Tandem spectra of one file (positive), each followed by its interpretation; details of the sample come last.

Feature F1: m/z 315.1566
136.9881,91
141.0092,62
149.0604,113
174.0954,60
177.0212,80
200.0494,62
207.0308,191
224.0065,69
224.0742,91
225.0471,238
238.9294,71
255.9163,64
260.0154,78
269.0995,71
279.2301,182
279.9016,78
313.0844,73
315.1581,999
Ion formula probably C17H24NaO4+. Another ion of the same compound would help confirm this. Elutes at 7.8 min.

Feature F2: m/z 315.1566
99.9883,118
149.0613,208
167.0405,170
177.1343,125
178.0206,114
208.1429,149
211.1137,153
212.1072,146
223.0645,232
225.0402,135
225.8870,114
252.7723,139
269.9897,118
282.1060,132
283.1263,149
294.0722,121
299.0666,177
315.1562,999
Ion formula probably C17H24NaO4+. Another ion of the same compound would help confirm this. Some main peaks are unassigned, so the spectrum may be mixed. Elutes at 7.8 min.

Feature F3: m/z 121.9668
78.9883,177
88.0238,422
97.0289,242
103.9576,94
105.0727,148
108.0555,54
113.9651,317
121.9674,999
Likely inorganic or metal-containing ion. This scan alone may not settle the call. Elutes at 7.7 min.

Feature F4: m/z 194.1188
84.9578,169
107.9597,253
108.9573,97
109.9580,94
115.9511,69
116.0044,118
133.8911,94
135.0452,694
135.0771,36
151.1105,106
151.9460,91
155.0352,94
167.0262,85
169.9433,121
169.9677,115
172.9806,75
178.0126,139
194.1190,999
Ion formula probably C11H16NO2+. This scan alone may not settle the call. Elutes at 7.7 min.

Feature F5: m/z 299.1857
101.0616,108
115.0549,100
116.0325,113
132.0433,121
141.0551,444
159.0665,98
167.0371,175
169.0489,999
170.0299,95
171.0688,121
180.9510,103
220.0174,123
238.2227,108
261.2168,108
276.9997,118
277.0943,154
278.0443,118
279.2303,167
Ion formula probably C16H27O5+. Elutes at 7.6 min.

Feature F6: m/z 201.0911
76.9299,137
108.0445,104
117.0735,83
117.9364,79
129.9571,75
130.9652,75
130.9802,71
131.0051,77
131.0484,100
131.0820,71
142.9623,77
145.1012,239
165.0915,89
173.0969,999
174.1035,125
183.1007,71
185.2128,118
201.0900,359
Ion formula probably C13H13O2+. Elutes at 7.8 min.
Peak assignments: m/z 145.1012 C11H13+ (loss of C2O2); m/z 173.0969 C12H13O+ (loss of CO); m/z 201.0900 C13H13O2+ precursor

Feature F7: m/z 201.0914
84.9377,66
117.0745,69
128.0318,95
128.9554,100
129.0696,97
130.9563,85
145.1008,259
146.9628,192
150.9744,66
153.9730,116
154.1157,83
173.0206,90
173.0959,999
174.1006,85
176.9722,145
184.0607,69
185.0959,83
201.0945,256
The ion is C13H13O2+. This scan alone may not settle the call. Elutes at 7.8 min.

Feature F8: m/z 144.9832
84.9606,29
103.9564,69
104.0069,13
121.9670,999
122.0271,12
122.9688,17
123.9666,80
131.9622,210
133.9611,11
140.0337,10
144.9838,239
Ion formula probably C5H2N2NaS+. This spectrum alone may not be enough to confirm it. Some main peaks are unassigned, so the spectrum may be mixed. Elutes at 7.6 min.

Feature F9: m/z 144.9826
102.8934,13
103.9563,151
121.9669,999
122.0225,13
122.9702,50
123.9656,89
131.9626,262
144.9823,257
Likely chromium adduct ion: CrC2H7NO3+. This scan alone may not settle the call. Elutes at 7.7 min.

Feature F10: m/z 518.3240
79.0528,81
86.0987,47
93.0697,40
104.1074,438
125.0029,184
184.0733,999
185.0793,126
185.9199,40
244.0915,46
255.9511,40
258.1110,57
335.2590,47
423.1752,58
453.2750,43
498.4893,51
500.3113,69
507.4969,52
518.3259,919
Tentatively the lipid LPC 18:3 (C26H48NO7P, [M+H]+). This scan alone may not settle the call. Elutes at 7.8 min.
Peak assignments: m/z 104.1074 C5H14NO+; m/z 184.0733 C5H15NO4P+; m/z 258.1110 C8H21NO6P+; m/z 335.2590 C21H35O3+; m/z 518.3259 C26H49NO7P+ precursor

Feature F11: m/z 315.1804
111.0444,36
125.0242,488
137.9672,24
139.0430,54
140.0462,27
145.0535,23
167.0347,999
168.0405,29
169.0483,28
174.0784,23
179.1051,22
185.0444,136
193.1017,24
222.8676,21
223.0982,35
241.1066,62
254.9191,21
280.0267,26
Ion formula probably C16H27O6+. Another ion of the same compound would help confirm this. Elutes at 7.7 min.
Peak assignments: m/z 125.0242 C6H5O3+; m/z 167.0347 C8H7O4+; m/z 185.0444 C8H9O5+

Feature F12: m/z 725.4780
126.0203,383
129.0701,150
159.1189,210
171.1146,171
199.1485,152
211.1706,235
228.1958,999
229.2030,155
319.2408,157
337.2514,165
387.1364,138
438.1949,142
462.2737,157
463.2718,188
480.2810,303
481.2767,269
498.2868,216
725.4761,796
Low-mass fragments fit 129.0701 C10H9+. No formula scored well. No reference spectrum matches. Elutes at 7.7 min.

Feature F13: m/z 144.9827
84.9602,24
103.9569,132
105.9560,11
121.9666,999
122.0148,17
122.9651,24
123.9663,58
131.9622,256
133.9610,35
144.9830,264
Ion formula probably C5H2N2NaS+. This spectrum alone may not be enough to confirm it. Some main peaks are unassigned, so the spectrum may be mixed. Elutes at 7.7 min.

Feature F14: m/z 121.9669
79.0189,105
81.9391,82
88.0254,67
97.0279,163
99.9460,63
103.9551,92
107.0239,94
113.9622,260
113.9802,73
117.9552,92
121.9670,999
Likely inorganic or metal-containing ion. Elutes at 7.7 min.

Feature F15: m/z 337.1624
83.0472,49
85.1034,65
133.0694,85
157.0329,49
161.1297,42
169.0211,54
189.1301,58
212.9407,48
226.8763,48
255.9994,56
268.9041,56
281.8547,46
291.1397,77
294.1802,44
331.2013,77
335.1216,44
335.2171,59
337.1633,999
Mass differences fit C6H8O6 to 161.1297. No formula scored well. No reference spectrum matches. Elutes at 7.7 min.

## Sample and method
Organism: Mus musculus
MS platform: maXis 4G
Study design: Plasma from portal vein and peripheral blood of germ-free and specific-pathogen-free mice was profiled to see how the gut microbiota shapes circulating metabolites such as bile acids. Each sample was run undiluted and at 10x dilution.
Preparation in this study: Plasma extracted with 100% methanol, lyophilized, resuspended in 50:50 methanol:water; undiluted and 10x dilution injected; LC-MS/MS on maXis 4G qTOF.
Sample metadata: material: peripheral blood plasma; dose: undiluted; extract: methanol; setting: germ-free
Project: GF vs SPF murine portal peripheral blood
